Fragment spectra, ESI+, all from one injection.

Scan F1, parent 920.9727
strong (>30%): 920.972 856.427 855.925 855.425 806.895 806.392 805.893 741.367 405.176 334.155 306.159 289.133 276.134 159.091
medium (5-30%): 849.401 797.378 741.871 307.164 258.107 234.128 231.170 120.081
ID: By mass alone: 159.091 C10H11N2+. Often a marker: 159.091 (tryptophan immonium); isomers are possible. RT = 4.5 min

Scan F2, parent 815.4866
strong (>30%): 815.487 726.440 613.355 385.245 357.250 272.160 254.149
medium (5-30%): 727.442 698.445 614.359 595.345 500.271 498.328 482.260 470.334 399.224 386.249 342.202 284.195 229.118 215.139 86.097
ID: By mass alone: 86.097 C5H12N+. Often a marker: 86.097 (leucine or isoleucine immonium); isomers are possible. RT = 4.2 min

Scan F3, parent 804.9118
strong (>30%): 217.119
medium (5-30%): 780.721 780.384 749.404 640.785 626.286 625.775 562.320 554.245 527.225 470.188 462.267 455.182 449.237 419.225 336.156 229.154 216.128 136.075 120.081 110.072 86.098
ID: Unknown. RT = 4.4 min

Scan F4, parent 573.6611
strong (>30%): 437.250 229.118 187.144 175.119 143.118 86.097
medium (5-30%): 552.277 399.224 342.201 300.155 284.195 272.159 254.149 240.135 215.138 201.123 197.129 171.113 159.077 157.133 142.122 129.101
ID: By mass alone: 171.113 C8H15N2O2+, 157.133 C8H17N2O+, 143.118 C7H15N2O+, 142.122 C8H16NO+, 86.097 C5H12N+. Often a marker: 86.097 (leucine or isoleucine immonium); isomers are possible. RT = 4.2 min

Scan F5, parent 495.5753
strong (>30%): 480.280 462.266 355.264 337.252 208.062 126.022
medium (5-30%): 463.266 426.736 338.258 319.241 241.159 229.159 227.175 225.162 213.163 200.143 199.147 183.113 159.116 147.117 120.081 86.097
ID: By mass alone: 147.117 C11H15+. RT = 4.5 min

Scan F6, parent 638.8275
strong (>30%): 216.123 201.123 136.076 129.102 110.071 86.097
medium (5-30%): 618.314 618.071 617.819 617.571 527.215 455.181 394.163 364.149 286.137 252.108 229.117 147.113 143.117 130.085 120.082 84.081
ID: By mass alone: 136.076 C8H10NO+, 110.071 C5H8N3+, 84.081 C5H10N+. Often a marker: 136.076 (tyrosine immonium), 110.071 (histidine immonium), 84.081 (lysine or pipecolate immonium); isomers are possible. RT = 4.4 min

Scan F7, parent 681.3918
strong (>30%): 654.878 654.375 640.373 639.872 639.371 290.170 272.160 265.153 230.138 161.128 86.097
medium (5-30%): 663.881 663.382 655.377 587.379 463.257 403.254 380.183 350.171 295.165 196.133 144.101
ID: Losses from the precursor: H2O to 663.382. RT = 4.2 min

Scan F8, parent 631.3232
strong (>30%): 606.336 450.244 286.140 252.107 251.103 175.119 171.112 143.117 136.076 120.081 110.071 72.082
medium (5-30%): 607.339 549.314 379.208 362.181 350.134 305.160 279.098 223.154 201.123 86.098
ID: By mass alone: 136.076 C8H10NO+, 110.071 C5H8N3+. Often a marker: 136.076 (tyrosine immonium), 110.071 (histidine immonium); isomers are possible. RT = 4.2 min

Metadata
Source: Mus musculus
Mass spectrometer: impact
Study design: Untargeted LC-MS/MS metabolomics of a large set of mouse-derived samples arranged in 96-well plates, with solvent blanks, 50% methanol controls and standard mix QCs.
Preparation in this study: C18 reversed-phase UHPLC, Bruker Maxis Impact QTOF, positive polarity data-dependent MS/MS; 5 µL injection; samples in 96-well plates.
This injection: method: C18 RP-UHPLC, Bruker Maxis Impact, positive mode LC-MS/MS
